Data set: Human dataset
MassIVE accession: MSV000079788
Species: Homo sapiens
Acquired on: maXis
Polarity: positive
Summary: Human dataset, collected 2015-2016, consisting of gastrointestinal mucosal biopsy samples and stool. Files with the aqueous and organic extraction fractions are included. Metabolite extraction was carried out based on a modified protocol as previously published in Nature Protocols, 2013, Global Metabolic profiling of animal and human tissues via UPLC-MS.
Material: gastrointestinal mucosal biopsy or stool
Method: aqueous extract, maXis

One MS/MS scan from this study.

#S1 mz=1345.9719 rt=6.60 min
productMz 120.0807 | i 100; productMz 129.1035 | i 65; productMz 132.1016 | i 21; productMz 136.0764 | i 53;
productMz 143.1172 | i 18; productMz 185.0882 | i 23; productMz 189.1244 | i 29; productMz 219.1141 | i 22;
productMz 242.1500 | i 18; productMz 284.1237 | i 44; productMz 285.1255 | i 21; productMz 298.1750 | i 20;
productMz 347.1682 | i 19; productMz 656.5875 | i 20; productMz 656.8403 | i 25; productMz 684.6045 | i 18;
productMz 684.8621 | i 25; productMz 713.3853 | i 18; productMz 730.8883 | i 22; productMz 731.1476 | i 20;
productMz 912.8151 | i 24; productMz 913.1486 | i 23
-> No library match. No confident formula.
